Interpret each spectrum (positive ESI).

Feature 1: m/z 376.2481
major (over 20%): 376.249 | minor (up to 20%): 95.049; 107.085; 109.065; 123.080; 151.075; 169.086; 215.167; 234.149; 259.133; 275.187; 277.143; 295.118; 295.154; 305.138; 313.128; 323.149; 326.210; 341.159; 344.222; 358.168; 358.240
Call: Best ion formula, uncertain: C22H34NO4+. (p = 0.87). RT = 5.1 min.
Ranked candidates: Canrenoic acid, CC12CCC(=O)C=C1C=CC1C2CCC2(C)C1CCC2(O)CCC(=O)O as [M+NH4]+, p=9%; CCN1C2OC3CCC2(C)C2CC4C1C32C1CC2C(OC)CC4(O)C1C2O as [M+H]+, p=4%; CCN1CC2(O)CCC(O)C34C5CC6C(OC)CC(O)(C(CC23)C14)C5C6OC as [M+H-H2O]+, p=3%; none of these, p=84%
Peaks: 376.249: precursor; 344.222: C21H30NO3+; 326.210: C21H28NO2+; 277.143: C16H21O4+; 275.187: C17H25NO2+•; 259.133: C16H19O3+; 234.149: C14H20NO2+; 215.167: C15H21N+•; 169.086: C9H13O3+; 151.075: C9H11O2+; 123.080: C8H11O+; 109.065: C7H9O+; 107.085: C8H11+; 95.049: C6H7O+

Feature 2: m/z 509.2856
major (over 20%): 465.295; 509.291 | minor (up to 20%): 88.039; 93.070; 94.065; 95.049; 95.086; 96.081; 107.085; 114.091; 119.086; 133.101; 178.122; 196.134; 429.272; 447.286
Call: Best ion formula, uncertain: C26H41N2O8+. (p = 0.65). RT = 5.2 min.
Peaks: 509.291: precursor; 465.295: C25H41N2O6+; 447.286: C25H39N2O5+; 196.134: C11H18NO2+; 178.122: C11H16NO+; 119.086: C9H11+; 114.091: C6H12NO+; 107.085: C8H11+; 96.081: C6H10N+; 95.086: C7H11+; 95.049: C6H7O+; 94.065: C6H8N+; 93.070: C7H9+; 88.039: C3H6NO2+

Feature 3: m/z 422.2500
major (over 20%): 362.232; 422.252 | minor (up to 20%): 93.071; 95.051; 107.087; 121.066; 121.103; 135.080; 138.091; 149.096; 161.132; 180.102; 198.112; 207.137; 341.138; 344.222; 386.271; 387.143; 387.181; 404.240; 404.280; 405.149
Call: Fragments with one fitting formula: 161.132 C12H17+, 149.096 C10H13O+, 138.091 C8H12NO+, 135.080 C9H11O+. RT = 5.2 min
